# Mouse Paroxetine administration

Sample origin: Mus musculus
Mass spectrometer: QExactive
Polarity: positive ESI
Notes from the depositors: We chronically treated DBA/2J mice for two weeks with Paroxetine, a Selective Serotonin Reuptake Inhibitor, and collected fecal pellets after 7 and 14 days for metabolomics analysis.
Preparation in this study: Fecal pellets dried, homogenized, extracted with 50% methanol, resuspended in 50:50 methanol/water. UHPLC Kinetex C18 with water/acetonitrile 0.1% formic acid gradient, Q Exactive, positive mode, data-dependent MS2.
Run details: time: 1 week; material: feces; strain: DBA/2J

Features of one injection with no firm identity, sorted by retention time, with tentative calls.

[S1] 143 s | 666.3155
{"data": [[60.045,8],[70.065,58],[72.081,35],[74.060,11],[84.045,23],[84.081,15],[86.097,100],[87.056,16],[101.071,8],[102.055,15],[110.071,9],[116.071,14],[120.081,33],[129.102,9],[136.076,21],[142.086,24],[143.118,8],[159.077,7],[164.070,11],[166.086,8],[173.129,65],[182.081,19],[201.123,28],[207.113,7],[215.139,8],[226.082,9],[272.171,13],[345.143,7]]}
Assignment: Low-mass fragments fit 159.077 C6H11N2O3+, 116.071 C5H10NO2+, 102.055 C4H8NO2+, 101.071 C4H9N2O+, 87.056 C3H7N2O+, 86.097 C5H12N+, 84.081 C5H10N+, 84.045 C4H6NO+, 74.060 C3H8NO+, 72.081 C4H10N+, 70.065 C4H8N+, 60.045 C2H6NO+.

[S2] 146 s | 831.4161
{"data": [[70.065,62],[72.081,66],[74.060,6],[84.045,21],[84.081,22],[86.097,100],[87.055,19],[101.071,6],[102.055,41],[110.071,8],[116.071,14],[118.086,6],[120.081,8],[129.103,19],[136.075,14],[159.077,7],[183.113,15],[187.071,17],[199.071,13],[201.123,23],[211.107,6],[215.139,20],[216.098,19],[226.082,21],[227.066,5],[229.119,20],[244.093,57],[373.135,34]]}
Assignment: Low-mass fragments fit 129.103 C6H13N2O+, 118.086 C5H12NO2+, 116.071 C5H10NO2+, 102.055 C4H8NO2+, 101.071 C4H9N2O+, 87.055 C3H7N2O+, 86.097 C5H12N+, 84.081 C5H10N+, 84.045 C4H6NO+, 74.060 C3H8NO+, 72.081 C4H10N+, 70.065 C4H8N+.

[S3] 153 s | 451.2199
{"data": [[70.066,30,"C4H8N+"],[72.081,15,"C4H10N+"],[74.060,8,"C3H8NO+"],[84.045,4,"C4H6NO+"],[84.081,12,"C5H10N+"],[86.097,100,"C5H12N+"],[87.100,4],[88.040,4],[110.072,7,"C5H8N3+"],[116.071,8,"C5H10NO2+"],[120.081,56],[121.084,5],[129.102,6,"C6H13N2O+"],[130.086,5,"C6H12NO2+"],[132.102,8,"C6H14NO2+"],[136.076,6,"C8H10NO+"],[143.118,12,"C7H15N2O+"],[145.097,5,"C6H13N2O2+"],[157.134,4,"C8H17N2O+"],[166.086,10,"C9H12NO2+"],[171.114,4,"C8H15N2O2+"],[173.092,4],[180.102,19,"C10H14NO2+"],[201.123,7,"C9H17N2O3+"],[210.091,7,"C14H12NO+"],[228.102,4,"C14H14NO2+"],[267.135,4],[279.170,11,"C15H23N2O3+"]]}
Assignment: Tentative composition C21H31N4O7+.

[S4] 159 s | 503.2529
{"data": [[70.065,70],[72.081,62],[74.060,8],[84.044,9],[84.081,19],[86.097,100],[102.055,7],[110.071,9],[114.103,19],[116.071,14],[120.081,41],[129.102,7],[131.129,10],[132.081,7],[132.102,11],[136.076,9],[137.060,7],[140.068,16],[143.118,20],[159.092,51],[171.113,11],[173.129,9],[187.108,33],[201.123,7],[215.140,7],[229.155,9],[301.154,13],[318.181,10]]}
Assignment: Low-mass fragments fit 159.092 C10H11N2+, 143.118 C7H15N2O+, 136.076 C8H10NO+, 132.081 C9H10N+, 131.129 C5H15N4+, 116.071 C5H10NO2+, 110.071 C5H8N3+, 102.055 C4H8NO2+, 86.097 C5H12N+, 84.081 C5H10N+, 84.044 C4H6NO+, 74.060 C3H8NO+, 72.081 C4H10N+, 70.065 C4H8N+.

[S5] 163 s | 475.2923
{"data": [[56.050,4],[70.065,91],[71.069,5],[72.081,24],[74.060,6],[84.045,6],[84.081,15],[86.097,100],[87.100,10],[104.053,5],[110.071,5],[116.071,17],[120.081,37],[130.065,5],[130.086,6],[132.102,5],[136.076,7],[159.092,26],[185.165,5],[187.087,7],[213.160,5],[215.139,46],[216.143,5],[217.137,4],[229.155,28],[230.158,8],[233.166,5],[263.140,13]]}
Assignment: Low-mass fragments fit 159.092 C10H11N2+, 136.076 C8H10NO+, 116.071 C5H10NO2+, 86.097 C5H12N+, 84.081 C5H10N+, 84.045 C4H6NO+, 74.060 C3H8NO+, 72.081 C4H10N+, 70.065 C4H8N+. Ranked ion formulas (unconfirmed): C25H39N4O5+, score 0.09.

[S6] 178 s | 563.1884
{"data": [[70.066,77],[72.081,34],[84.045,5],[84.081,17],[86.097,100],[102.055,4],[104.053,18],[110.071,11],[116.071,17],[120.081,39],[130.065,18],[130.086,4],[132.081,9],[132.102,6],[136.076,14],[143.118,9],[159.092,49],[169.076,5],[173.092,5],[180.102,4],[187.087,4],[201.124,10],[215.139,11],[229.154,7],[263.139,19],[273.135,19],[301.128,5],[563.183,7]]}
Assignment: Low-mass fragments fit 159.092 C10H11N2+, 132.081 C9H10N+, 130.065 C9H8N+, 116.071 C5H10NO2+, 110.071 C5H8N3+, 86.097 C5H12N+, 84.081 C5H10N+, 72.081 C4H10N+, 70.066 C4H8N+. Ranked ion formulas (unconfirmed): C26H31N2O12+, score 0.09.

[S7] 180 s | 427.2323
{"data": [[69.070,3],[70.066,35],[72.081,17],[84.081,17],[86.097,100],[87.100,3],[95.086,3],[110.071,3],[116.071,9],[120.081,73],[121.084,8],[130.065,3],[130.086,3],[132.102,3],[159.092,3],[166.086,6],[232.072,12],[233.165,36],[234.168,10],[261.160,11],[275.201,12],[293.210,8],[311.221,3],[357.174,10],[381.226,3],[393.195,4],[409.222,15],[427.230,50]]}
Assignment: Precursor loses H2O to 409.222. Low-mass fragments fit 116.071 C5H10NO2+, 86.097 C5H12N+, 84.081 C5H10N+, 72.081 C4H10N+, 70.066 C4H8N+. Ranked ion formulas (unconfirmed): C23H31N4O4+, score 0.09.

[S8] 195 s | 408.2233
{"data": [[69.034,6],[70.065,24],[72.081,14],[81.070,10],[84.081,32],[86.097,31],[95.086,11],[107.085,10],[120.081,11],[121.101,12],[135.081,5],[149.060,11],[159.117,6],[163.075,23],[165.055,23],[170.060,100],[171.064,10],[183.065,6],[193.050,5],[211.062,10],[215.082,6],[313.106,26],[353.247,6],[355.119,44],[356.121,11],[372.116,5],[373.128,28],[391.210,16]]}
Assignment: Low-mass fragments fit 159.117 C12H15+, 121.101 C9H13+, 107.085 C8H11+, 95.086 C7H11+, 86.097 C5H12N+, 84.081 C5H10N+, 81.070 C6H9+, 72.081 C4H10N+, 70.065 C4H8N+, 69.034 C4H5O+.

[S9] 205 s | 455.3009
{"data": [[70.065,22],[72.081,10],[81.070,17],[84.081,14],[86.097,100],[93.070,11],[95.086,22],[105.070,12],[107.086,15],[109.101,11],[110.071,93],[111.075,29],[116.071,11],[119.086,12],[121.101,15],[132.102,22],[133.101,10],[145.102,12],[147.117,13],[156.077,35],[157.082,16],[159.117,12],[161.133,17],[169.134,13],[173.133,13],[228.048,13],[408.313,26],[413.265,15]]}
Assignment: Low-mass fragments fit 173.133 C13H17+, 161.133 C12H17+, 159.117 C12H15+, 147.117 C11H15+, 145.102 C11H13+, 133.101 C10H13+, 121.101 C9H13+, 119.086 C9H11+, 116.071 C5H10NO2+, 109.101 C8H13+, 107.086 C8H11+, 105.070 C8H9+, 95.086 C7H11+, 93.070 C7H9+, 86.097 C5H12N+, 84.081 C5H10N+, 81.070 C6H9+, 72.081 C4H10N+, 70.065 C4H8N+.

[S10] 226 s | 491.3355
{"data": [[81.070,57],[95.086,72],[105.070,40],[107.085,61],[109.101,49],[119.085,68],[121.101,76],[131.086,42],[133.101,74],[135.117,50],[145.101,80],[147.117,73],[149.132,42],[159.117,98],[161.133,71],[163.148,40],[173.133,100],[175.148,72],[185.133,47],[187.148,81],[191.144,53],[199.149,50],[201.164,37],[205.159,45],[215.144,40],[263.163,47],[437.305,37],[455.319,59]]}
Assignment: Precursor loses 3 H2O to 437.305. Low-mass fragments fit 173.133 C13H17+, 163.148 C12H19+, 161.133 C12H17+, 159.117 C12H15+, 149.132 C11H17+, 147.117 C11H15+, 145.101 C11H13+, 135.117 C10H15+, 133.101 C10H13+, 131.086 C10H11+, 121.101 C9H13+, 119.085 C9H11+, 109.101 C8H13+, 107.085 C8H11+, 105.070 C8H9+, 95.086 C7H11+, 81.070 C6H9+.

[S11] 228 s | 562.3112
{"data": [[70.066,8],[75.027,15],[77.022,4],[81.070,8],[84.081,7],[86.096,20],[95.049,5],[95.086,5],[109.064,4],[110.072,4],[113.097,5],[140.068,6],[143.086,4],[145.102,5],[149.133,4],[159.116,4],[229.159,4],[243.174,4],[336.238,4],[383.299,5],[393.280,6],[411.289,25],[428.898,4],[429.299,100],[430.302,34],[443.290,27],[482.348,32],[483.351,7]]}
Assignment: Low-mass fragments fit 86.096 C5H12N+, 84.081 C5H10N+, 81.070 C6H9+, 70.066 C4H8N+. Ranked ion formulas (unconfirmed): C31H49NO4PS+, score 0.11.

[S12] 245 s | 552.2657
{"data": [[69.034,100,"C4H5O+"],[70.037,4],[87.044,14,"C4H7O2+"],[105.055,3],[137.060,12,"C8H9O2+"],[155.070,40,"C8H11O3+"],[156.074,3],[173.081,10,"C8H13O4+"],[191.091,4],[241.107,3],[259.118,9,"C12H19O6+"],[345.154,2],[355.082,5],[363.167,2],[465.254,2],[491.133,3],[492.138,2],[511.305,8],[512.306,3]]}
Assignment: [M+NH4]+ of C24H38O13, probably CC(O)CC(=O)OC(C)CC(=O)OC(C)CC(=O)OC(C)CC(=O)OC(C)CC(=O)OC(C)CC(=O)O. Class: Carboxylic acids and derivatives.
Ranked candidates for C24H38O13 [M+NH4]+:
  78% CC(O)CC(=O)OC(C)CC(=O)OC(C)CC(=O)OC(C)CC(=O)OC(C)CC(=O)OC(C)CC(=O)O
  22% none of these

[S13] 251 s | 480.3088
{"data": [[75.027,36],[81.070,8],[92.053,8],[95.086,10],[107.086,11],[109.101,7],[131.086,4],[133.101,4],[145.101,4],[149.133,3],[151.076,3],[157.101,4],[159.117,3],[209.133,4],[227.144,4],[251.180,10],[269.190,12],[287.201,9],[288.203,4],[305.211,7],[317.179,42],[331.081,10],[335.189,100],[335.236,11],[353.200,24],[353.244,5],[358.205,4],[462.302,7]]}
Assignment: Low-mass fragments fit 109.101 C8H13+, 107.086 C8H11+, 95.086 C7H11+, 81.070 C6H9+.

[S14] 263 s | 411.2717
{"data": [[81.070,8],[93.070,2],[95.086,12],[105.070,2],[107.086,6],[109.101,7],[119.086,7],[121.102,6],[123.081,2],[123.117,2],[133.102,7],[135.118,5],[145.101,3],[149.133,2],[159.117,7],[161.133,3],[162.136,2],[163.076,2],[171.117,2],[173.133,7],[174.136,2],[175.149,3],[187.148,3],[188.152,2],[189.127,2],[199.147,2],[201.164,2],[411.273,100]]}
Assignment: Low-mass fragments fit 173.133 C13H17+, 171.117 C13H15+, 161.133 C12H17+, 159.117 C12H15+, 149.133 C11H17+, 145.101 C11H13+, 135.118 C10H15+, 133.102 C10H13+, 123.117 C9H15+, 123.081 C8H11O+, 121.102 C9H13+, 119.086 C9H11+, 109.101 C8H13+, 107.086 C8H11+, 105.070 C8H9+, 95.086 C7H11+, 93.070 C7H9+, 81.070 C6H9+.

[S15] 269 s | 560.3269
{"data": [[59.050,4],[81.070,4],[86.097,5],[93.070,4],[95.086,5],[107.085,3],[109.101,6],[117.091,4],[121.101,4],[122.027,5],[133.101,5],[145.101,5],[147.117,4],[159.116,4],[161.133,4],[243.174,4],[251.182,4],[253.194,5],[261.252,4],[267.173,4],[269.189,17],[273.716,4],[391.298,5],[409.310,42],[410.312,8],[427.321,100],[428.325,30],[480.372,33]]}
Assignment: Tentative composition C28H50NO8S+.
